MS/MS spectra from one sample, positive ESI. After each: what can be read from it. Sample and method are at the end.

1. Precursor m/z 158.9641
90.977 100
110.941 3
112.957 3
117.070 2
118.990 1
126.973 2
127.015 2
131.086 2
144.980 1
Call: Reads as inorganic or metal-containing ion. Confidence 0.80. It comes off at 20.6 min.

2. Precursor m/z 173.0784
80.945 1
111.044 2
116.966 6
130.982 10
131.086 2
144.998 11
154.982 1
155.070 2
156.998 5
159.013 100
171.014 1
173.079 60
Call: Ion formula probably C6H14NaO4+. Another ion of the same compound would help confirm this. Some main peaks are unassigned, so the spectrum may be mixed. It comes off at 20.6 min.

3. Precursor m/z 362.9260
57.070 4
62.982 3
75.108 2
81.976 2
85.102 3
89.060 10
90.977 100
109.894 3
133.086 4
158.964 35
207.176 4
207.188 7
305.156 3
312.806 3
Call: Reads as salt cluster ion (C5H5O10Na6+). Confidence 0.94. It comes off at 20.6 min.

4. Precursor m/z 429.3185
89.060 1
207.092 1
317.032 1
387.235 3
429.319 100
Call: Ion formula C22H46NaO6+; adduct and structure open. Another ion of the same compound would help confirm this. It comes off at 20.7 min.

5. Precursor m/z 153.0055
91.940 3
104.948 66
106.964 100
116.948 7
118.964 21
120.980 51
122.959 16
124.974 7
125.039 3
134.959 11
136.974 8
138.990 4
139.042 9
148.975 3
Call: Reads as inorganic or metal-containing ion. Confidence 0.80. It comes off at 20.7 min.

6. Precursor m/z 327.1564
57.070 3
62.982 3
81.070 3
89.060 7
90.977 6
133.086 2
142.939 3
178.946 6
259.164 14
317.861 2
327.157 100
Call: Ion formula probably C18H24NaO4+. This scan alone may not settle the call. It comes off at 20.7 min.

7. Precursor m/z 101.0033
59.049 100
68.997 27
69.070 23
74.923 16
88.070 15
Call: Ion formula C2H6NaOS+; adduct and structure open. Another ion of the same compound would help confirm this. It comes off at 20.7 min.

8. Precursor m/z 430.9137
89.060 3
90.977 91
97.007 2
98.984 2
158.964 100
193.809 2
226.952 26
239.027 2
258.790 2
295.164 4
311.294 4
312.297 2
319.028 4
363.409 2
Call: Reads as salt cluster ion (C6H6O12Na7+). Confidence 0.84. It comes off at 20.7 min.

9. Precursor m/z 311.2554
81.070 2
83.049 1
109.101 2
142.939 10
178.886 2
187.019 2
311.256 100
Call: Ion formula C17H36NaO3+; adduct and structure open. Another ion of the same compound would help confirm this. It comes off at 20.7 min.

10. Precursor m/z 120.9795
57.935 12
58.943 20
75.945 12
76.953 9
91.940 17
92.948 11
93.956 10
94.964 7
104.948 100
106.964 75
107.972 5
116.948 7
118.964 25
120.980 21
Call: Reads as inorganic or metal-containing ion. Confidence 0.80. It comes off at 20.7 min.

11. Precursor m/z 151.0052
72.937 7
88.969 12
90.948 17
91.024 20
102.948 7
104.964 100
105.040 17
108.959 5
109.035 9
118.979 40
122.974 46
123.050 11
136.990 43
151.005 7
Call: Reads as iron adduct ion (FeC3H11O3+). Confidence 0.97. It comes off at 20.8 min.

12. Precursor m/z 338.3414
57.070 64 C4H9+
69.070 74 C5H9+
71.086 50 C5H11+
81.070 59 C6H9+
83.086 100 C6H11+
95.086 57 C7H11+
97.101 98 C7H13+
109.101 41 C8H13+
111.117 46 C8H15+
114.092 39 C6H12NO+
135.117 42 C10H15+
149.133 37 C11H17+
303.305 43 C22H39+
338.342 57 C22H44NO+ (precursor)
Call: C22H44NO+; most likely C22H43NO as [M+H]+. No structure assigned. Class: Fatty Acyls. Confidence 0.95. It comes off at 20.8 min.

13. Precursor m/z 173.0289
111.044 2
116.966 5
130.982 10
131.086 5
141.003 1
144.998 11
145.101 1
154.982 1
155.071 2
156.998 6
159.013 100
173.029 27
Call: Losses from the precursor: C2H4 to 144.998. Formula: undetermined. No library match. It comes off at 20.8 min.

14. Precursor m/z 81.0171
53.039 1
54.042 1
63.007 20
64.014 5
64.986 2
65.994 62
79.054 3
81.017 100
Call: Losses from the precursor: H2O to 63.007. Formula: undetermined. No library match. It comes off at 20.8 min.

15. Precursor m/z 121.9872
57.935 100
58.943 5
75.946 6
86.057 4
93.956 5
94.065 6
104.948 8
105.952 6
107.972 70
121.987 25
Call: Reads as inorganic or metal-containing ion. Confidence 0.80. It comes off at 20.9 min.

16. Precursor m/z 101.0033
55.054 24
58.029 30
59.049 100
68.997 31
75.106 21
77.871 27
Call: Ion formula C2H6NaOS+; adduct and structure open. Another ion of the same compound would help confirm this. It comes off at 20.9 min.

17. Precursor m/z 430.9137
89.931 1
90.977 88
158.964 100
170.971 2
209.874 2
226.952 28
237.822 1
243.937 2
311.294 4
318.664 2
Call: Reads as salt cluster ion (C6H6O12Na7+). Confidence 0.84. It comes off at 20.9 min.

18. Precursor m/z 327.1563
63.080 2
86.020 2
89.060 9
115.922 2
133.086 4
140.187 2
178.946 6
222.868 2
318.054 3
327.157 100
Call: Ion formula probably C18H24NaO4+. It comes off at 20.9 min.

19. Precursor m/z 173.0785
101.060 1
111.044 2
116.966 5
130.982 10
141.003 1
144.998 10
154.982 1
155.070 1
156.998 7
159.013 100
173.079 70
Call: Ion formula probably C6H14NaO4+. Another ion of the same compound would help confirm this. Some main peaks are unassigned, so the spectrum may be mixed. It comes off at 21.0 min.

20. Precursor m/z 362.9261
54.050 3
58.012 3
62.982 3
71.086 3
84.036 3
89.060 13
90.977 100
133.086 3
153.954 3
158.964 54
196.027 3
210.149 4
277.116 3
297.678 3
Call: Reads as salt cluster ion (C5H5O10Na6+). Confidence 0.94. It comes off at 21.0 min.

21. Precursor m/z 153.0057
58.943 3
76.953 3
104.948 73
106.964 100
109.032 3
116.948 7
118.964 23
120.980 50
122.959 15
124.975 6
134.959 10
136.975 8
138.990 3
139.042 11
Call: Reads as inorganic or metal-containing ion. Confidence 0.80. It comes off at 21.0 min.

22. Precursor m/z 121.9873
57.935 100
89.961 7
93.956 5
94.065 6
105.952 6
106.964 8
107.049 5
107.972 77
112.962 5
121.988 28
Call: Reads as inorganic or metal-containing ion. Confidence 0.80. It comes off at 21.0 min.

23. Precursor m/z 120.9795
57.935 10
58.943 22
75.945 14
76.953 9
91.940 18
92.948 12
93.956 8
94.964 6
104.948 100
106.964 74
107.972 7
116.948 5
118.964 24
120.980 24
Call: Reads as inorganic or metal-containing ion. Confidence 0.80. It comes off at 21.1 min.

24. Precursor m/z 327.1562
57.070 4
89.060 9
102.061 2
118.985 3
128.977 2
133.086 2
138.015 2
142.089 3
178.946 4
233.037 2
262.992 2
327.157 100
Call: Ion formula probably C18H24NaO4+. It comes off at 21.1 min.

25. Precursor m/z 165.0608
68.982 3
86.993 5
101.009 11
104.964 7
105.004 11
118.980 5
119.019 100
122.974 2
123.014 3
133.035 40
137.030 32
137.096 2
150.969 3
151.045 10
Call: Reads as magnesium adduct ion (MgC4H13O5+). Confidence 0.94. It comes off at 21.1 min.

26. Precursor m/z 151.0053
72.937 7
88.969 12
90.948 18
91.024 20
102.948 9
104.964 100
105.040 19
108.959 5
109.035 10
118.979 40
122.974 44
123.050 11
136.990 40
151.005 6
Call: Reads as iron adduct ion (FeC3H11O3+). Confidence 0.97. It comes off at 21.1 min.

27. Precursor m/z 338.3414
57.070 70 C4H9+
69.070 73 C5H9+
71.086 45 C5H11+
81.070 50 C6H9+
83.086 100 C6H11+
95.086 53 C7H11+
97.101 95 C7H13+
109.101 39 C8H13+
111.117 51 C8H15+
121.101 37 C9H13+
135.117 49 C10H15+
149.133 39 C11H17+
303.305 37 C22H39+
338.342 61 C22H44NO+ (precursor)
Call: C22H44NO+; most likely C22H43NO as [M+H]+. No structure assigned. Class: Fatty Acyls. Confidence 0.95. It comes off at 21.1 min.

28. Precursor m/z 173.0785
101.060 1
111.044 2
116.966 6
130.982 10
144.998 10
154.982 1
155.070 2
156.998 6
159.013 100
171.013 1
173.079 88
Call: Ion formula probably C6H14NaO4+. Another ion of the same compound would help confirm this. It comes off at 21.1 min.

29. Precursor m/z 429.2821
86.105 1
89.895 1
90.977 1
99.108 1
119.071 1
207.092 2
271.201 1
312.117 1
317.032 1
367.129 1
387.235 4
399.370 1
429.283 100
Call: Losses from the precursor: C3H6 to 387.235. Low-mass fragments fit 119.071 C5H11O3+. Formula: undetermined. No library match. It comes off at 21.2 min.

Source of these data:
Instrument: Q Exactive HF
Study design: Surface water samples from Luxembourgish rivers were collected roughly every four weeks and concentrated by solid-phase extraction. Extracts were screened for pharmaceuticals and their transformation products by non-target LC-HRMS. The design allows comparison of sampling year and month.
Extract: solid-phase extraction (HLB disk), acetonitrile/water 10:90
Material: river surface water
Method: LC-HRMS Q Exactive HF, positive mode
Setting: river, Luxembourg monitoring
Data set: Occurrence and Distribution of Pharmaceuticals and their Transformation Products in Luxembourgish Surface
